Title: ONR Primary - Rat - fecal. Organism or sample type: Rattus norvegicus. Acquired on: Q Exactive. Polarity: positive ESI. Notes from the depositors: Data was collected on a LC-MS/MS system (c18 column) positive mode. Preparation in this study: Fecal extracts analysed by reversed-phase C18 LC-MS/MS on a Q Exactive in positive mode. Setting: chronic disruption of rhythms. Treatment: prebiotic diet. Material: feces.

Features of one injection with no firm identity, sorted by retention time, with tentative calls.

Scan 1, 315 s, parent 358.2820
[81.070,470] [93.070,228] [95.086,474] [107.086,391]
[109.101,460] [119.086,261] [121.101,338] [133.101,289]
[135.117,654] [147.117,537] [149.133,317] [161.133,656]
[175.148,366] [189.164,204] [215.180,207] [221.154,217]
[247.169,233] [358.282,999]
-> By mass alone: 161.133 C12H17+, 149.133 C11H17+, 147.117 C11H15+, 135.117 C10H15+, 133.101 C10H13+, 121.101 C9H13+, 119.086 C9H11+, 109.101 C8H13+, 107.086 C8H11+, 95.086 C7H11+, 93.070 C7H9+, 81.070 C6H9+.

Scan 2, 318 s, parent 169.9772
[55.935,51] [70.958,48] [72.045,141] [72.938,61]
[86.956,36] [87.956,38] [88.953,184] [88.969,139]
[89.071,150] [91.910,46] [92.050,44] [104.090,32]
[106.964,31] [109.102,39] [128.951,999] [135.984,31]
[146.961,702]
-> Reads as inorganic or metal-containing ion.

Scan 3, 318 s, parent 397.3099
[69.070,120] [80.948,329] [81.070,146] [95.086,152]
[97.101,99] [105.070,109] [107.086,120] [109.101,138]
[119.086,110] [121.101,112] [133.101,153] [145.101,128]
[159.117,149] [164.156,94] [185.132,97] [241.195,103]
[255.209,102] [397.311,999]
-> Best ion formula, uncertain: C27H41O2+.
Assigned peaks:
397.311: precursor
241.195: C18H25+
185.132: C14H17+
159.117: C12H15+
145.101: C11H13+
133.101: C10H13+
121.101: C9H13+
119.086: C9H11+
109.101: C8H13+
107.086: C8H11+
105.070: C8H9+
97.101: C7H13+
95.086: C7H11+
81.070: C6H9+
69.070: C5H9+
Ranked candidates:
Calcitetrol, C=C1C(=CC=C2CCCC3(C)C2CCC3C(C)CCC(O)C(C)(C)O)CC(O)CC1O as [M+H-2H2O]+, p=0.25
C=C1CCCCC1=CC=C1CCCC2(C)C1CCC2C(C)CC1CC(C)C(=O)O1 as [M+H]+, p=0.12
C=C1C(=CC=C2CCCC3(C)C2CCC3C(C)CC#CC(C)(C)O)CCCC1O as [M+H]+, p=0.05
other, p=0.58
